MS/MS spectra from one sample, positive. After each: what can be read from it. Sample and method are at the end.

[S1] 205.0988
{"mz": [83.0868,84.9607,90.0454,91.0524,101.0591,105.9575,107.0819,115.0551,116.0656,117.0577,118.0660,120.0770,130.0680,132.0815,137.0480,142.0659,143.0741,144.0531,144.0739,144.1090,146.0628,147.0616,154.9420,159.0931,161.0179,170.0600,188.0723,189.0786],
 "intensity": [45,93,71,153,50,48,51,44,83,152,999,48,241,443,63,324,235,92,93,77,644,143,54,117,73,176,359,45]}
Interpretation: [M+H]+ of C11H12N2O2; best candidate, uncertain: Tryptophan, NC(Cc1c[nH]c2ccccc12)C(=O)O. Likely class: Indoles and derivatives. (p = 0.68). tR 97 s.
Fragment ions: 101.0591 C5H9O2+; 115.0551 C9H7+; 118.0660 C8H8N+; 132.0815 C9H10N+; 142.0659 C10H8N+; 159.0931 C10H11N2+; 170.0600 C11H8NO+; 188.0723 C11H10NO2+
Candidates for C11H12N2O2 [M+H]+, with the chance of each: Tryptophan, NC(Cc1c[nH]c2ccccc12)C(=O)O (0.68); something else (0.32)

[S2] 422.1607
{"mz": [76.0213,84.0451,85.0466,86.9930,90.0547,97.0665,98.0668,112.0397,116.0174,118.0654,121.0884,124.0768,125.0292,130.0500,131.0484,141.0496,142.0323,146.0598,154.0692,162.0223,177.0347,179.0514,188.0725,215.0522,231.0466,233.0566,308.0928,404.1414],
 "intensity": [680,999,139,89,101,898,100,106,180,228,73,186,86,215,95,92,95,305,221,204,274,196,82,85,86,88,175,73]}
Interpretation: Likely formula C16H27N3O8S ([M+H]+, ion C16H28N3O8S+). Likely class: Carboxylic acids and derivatives. (p = 0.74). tR 99 s.
Fragment ions: 76.0213 C2H6NS+; 84.0451 C4H6NO+; 90.0547 C3H8NO2+; 97.0665 C6H9O+; 112.0397 C5H6NO2+; 116.0174 C4H6NOS+; 118.0654 C8H8N+; 124.0768 C7H10NO+; 130.0500 C5H8NO3+; 142.0323 C6H8NOS+; 146.0598 C9H8NO+; 154.0692 C8H12NS+; 162.0223 C5H8NO3S+
Candidates for C16H27N3O8S [M+H]+, with the chance of each: CCC(O)C(CC=O)SCC(NC(=O)CCC(N)C(=O)O)C(=O)NCC(=O)O (in silico) (0.11); something else (0.89)

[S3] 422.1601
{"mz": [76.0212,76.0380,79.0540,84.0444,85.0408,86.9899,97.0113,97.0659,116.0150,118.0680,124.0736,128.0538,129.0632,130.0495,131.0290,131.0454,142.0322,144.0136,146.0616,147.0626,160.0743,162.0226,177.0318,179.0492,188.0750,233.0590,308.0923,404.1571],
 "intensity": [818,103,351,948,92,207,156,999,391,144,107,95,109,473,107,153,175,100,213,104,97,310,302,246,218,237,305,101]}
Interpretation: Likely formula C16H27N3O8S ([M+H]+, ion C16H28N3O8S+). Likely class: Carboxylic acids and derivatives. (p = 0.75). tR 101 s.
Fragment ions: 76.0212 C2H6NS+; 76.0380 C2H6NO2+; 79.0540 C6H7+; 84.0444 C4H6NO+; 85.0408 C3H5N2O+; 86.9899 C3H3OS+; 97.0113 C5H5S+; 97.0659 C6H9O+; 118.0680 C5H12NS+; 128.0538 C6H10NS+; 130.0495 C5H8NO3+; 131.0290 C4H7N2OS+; 131.0454 C4H7N2O3+; 142.0322 C6H8NOS+; 144.0136 CH6NO7+; 146.0616 C9H8NO+; 162.0226 C5H8NO3S+; 188.0750 C8H14NO2S+; 233.0590 C8H13N2O4S+; 308.0923 C10H18N3O6S+

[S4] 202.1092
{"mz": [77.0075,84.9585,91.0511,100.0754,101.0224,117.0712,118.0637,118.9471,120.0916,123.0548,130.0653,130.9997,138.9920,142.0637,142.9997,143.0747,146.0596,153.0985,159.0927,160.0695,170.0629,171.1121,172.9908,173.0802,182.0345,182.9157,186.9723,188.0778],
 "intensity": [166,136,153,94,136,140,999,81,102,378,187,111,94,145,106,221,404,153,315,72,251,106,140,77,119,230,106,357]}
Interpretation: Best ion formula, uncertain: C9H16NO4+. This scan alone may not settle the call. Some main peaks are unassigned, so the spectrum may be mixed. tR 104 s.

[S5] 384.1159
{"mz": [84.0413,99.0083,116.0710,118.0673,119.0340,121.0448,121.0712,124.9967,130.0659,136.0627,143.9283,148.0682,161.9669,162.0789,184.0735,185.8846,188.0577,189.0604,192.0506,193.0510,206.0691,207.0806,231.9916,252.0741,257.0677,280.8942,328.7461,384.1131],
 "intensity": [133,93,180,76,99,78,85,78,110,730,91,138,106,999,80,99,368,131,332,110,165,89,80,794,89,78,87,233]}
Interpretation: [M+H]+ of C14H17N5O8, probably S-N6-succinyladenosine, O=C(O)CC(Nc1ncnc2c1ncn2C1OC(CO)C(O)C1O)C(=O)O. (p = 0.87). tR 106 s.
Fragment ions: 99.0083 C4H3O3+; 116.0710 C5H10NO2+; 130.0659 C9H8N+; 136.0627 C5H6N5+ protonated adenine; 161.9669 C3NO7+; 162.0789 C7H8N5+; 252.0741 C9H10N5O4+ from *n1cnc2c(NC(CC(=O)O)C(=O)O)ncnc21; 384.1131 C14H18N5O8+ (precursor)
Candidates for C14H17N5O8 [M+H]+, with the chance of each: S-N6-succinyladenosine, O=C(O)CC(Nc1ncnc2c1ncn2C1OC(CO)C(O)C1O)C(=O)O (0.87); something else (0.13)

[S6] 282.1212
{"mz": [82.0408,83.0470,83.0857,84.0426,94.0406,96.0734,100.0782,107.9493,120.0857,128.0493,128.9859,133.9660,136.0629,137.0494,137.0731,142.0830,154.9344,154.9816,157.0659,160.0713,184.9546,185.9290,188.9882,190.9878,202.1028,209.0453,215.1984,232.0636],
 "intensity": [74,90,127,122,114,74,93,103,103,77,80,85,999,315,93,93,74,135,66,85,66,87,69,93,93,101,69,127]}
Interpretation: Likely formula C11H15N5O4 ([M+H]+, ion C11H16N5O4+). (p = 0.90). tR 106 s.
Fragment ions: 82.0408 C3H4N3+; 83.0857 C6H11+; 94.0406 C4H4N3+; 128.0493 C9H6N+; 136.0629 C5H6N5+; 160.0713 C5H10N3O3+

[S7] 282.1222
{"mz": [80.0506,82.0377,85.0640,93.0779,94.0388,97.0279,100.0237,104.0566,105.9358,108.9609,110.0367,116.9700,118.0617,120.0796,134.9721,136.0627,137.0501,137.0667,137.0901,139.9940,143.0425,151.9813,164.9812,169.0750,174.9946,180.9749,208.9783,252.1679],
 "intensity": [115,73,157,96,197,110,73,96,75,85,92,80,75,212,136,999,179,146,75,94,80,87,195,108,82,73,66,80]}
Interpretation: Likely formula C11H15N5O4 ([M+H]+, ion C11H16N5O4+). (p = 0.74). tR 108 s.
Fragment ions: 80.0506 C5H6N+; 85.0640 C5H9O+; 94.0388 C4H4N3+; 97.0279 C5H5O2+; 118.0617 C3H8N3O2+; 120.0796 C8H10N+; 136.0627 C5H6N5+
Candidates for C11H15N5O4 [M+H]+, with the chance of each: 3'-O-Methyladenosine, COC1C(CO)OC(n2cnc3c(N)ncnc32)C1O (0.10); something else (0.90)

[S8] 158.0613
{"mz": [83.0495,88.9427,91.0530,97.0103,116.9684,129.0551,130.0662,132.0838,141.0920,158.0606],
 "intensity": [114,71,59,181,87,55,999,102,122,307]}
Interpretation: Best ion formula, uncertain: C10H8NO+. This ion alone may not settle the call. (p = 0.88). tR 115 s.
Fragment ions: 91.0530 C7H7+; 130.0662 C9H8N+; 158.0606 C10H8NO+ (precursor)

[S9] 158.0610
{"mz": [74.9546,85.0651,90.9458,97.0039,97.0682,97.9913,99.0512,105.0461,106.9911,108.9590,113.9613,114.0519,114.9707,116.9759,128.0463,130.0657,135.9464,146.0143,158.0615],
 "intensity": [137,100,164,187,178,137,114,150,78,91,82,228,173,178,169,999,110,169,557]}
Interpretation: Best ion formula, uncertain: C10H8NO+. This scan alone may not settle the call. Some main peaks are unassigned, so the spectrum may be mixed. tR 116 s.

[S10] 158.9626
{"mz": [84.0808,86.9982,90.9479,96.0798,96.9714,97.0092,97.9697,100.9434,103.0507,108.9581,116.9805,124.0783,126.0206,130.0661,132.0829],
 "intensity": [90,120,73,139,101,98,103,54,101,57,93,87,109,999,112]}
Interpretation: Reads as inorganic or metal-containing ion. This scan alone may not settle the call. (p = 0.78). tR 117 s.

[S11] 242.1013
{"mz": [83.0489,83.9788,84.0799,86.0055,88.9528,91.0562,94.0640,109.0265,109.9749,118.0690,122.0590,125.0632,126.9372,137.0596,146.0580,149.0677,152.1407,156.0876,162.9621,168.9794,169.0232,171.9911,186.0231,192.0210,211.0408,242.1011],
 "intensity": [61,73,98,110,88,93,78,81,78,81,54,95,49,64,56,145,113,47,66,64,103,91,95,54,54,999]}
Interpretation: The ion is C9H17NNaO5+. This ion alone may not settle the call. tR 118 s.

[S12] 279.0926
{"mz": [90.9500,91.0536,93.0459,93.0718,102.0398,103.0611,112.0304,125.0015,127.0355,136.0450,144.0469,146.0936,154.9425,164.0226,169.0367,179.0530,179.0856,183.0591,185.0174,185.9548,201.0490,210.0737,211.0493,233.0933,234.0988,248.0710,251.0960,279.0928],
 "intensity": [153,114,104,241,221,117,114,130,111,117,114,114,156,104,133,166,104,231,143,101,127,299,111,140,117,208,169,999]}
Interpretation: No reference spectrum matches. Tentative formulas, best first: C12H15N4O2S+, score 0.14. Mass differences fit CO to 251.0960, C6H8O6 to 103.0611. Small ions: 93.0718 C7H9+. tR 118 s.

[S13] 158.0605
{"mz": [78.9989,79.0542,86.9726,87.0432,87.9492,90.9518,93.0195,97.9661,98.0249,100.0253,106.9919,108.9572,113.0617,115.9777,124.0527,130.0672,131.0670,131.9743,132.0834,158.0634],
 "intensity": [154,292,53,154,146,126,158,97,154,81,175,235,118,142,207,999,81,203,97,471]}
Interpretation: Best ion formula, uncertain: C10H8NO+. This scan alone may not settle the call. tR 119 s.

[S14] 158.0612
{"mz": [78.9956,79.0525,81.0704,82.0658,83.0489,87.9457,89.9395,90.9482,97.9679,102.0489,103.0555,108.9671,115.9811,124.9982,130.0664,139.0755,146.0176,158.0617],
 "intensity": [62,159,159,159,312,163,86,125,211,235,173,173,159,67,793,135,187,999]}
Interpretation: Best ion formula, uncertain: C10H8NO+. This scan alone may not settle the call. tR 121 s.

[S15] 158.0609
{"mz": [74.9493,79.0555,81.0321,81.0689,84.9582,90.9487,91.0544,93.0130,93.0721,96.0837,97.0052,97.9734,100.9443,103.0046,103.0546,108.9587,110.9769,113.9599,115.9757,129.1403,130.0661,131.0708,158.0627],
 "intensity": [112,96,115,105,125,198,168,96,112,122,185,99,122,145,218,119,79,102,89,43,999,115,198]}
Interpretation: Best ion formula, uncertain: C10H8NO+. This scan alone may not settle the call. (p = 0.69). tR 122 s.
Fragment ions: 81.0321 C5H5O+; 91.0544 C7H7+; 103.0546 C8H7+; 130.0661 C9H8N+

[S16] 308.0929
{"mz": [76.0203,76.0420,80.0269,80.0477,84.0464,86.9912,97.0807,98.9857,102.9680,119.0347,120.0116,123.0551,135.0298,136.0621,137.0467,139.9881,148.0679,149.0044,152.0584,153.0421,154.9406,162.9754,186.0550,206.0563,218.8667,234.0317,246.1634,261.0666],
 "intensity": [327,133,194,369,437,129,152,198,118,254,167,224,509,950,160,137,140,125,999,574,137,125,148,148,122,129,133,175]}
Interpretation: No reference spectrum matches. No formula scored well. tR 122 s.

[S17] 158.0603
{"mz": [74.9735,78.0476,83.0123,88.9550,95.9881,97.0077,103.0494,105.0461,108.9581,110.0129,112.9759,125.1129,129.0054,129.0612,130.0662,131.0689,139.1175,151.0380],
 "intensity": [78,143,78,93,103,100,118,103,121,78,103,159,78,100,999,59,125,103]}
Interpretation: Best ion formula, uncertain: C10H8NO+. This scan alone may not settle the call. (p = 0.69). tR 123 s.
Fragment ions: 130.0662 C9H8N+

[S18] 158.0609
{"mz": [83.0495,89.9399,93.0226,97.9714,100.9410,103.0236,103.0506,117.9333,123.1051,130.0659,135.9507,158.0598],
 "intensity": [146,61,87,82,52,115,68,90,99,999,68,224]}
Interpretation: Likely formula C10H7NO ([M+H]+, ion C10H8NO+). (p = 0.70). tR 125 s.
Fragment ions: 130.0659 C9H8N+; 158.0598 C10H8NO+ (precursor)

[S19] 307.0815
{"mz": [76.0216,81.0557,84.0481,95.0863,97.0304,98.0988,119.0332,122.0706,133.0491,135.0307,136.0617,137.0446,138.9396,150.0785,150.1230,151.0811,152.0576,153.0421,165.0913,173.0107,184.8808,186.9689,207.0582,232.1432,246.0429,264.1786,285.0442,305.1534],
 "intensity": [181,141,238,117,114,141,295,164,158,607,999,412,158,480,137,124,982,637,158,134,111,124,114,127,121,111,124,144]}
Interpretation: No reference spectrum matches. No formula scored well. Small ions: 95.0863 C7H11+. tR 134 s.

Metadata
Organism: Mus musculus
Mass spectrometer: maXis
Preparation in this study: Two-step extraction: 50% methanol then 3:1 dichloromethane:methanol. Kinetex C8 50x2.1 mm column, water and acetonitrile with 0.1% formic acid, maXis QTOF mass spectrometer.
Health: uninfected control
Material: heart tissue
Project: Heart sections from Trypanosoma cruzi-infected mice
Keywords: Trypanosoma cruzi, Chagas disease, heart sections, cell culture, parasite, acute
